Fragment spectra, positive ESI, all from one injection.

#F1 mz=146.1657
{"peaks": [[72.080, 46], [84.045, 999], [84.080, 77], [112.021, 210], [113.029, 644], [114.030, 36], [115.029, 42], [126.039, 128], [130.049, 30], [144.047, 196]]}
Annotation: Best ion formula, uncertain: C7H20N3+. The call may need more than this one scan. Much of the strong signal is not assigned to this ion. Elutes at 0.2 min.

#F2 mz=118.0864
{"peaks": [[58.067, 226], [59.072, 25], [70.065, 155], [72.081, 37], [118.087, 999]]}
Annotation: Ion formula C5H12NO2+; adduct and structure open. Elutes at 0.3 min.

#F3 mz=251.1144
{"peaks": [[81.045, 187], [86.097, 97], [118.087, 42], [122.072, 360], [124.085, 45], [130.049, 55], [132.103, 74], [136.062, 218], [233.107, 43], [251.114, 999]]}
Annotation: Precursor loses C5H7NO3 to 122.072. Low-mass fragments fit 132.103 C6H14NO2+, 118.087 C5H12NO2+, 86.097 C5H12N+, 81.045 C4H5N2+. Possible markers: 86.097 (leucine or isoleucine immonium). Elutes at 0.5 min.

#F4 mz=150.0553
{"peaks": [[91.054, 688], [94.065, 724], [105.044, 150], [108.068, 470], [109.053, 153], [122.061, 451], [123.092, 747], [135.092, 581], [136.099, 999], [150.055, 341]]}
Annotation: Likely formula C8H7NO2 ([M+H]+, ion C8H8NO2+). Elutes at 0.7 min.

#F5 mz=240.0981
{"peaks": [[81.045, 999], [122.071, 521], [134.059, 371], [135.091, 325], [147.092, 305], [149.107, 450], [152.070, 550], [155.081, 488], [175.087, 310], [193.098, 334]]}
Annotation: Low-mass fragments fit 135.091 C8H11N2+, 122.071 C6H8N3+, 81.045 C4H5N2+. Tentative formulas, best first: C10H14N3O4+ (score 0.31, explains 71%). Elutes at 0.7 min.

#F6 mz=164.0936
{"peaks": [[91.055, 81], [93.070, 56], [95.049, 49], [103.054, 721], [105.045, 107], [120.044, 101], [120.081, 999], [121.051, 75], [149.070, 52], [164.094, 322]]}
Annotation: Best ion formula, uncertain: C7H10N5+. The call may need more than this one scan. Much of the strong signal is not assigned to this ion. Elutes at 0.7 min.

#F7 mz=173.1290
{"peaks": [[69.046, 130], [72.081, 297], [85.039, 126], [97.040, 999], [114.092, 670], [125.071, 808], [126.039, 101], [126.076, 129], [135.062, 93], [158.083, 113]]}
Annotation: Best ion formula, uncertain: C8H17N2O2+. The call may need more than this one scan. Elutes at 0.8 min.
Fragment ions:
  125.071: C6H9N2O+
  114.092: C6H12NO+
  85.039: C3H5N2O+
  72.081: C4H10N+
  69.046: C3H5N2+
Candidates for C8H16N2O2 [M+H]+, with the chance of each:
  N-(4-acetamidobutyl)acetamide, CC(=O)NCCCCNC(C)=O 17%
  not listed 83%

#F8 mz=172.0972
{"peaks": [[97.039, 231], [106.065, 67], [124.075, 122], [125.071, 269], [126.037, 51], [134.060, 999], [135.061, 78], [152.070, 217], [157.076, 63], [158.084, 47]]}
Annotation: Best ion formula, uncertain: C8H14NO3+. Elutes at 0.8 min.

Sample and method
Source given for the study: food metagenome
MS platform: maXis
Preparation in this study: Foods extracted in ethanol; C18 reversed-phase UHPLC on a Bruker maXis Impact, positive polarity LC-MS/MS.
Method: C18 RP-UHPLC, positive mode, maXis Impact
Material: food
Dose: 1x dilution
Extract: ethanol
Title: FOOD Project - Plate 1
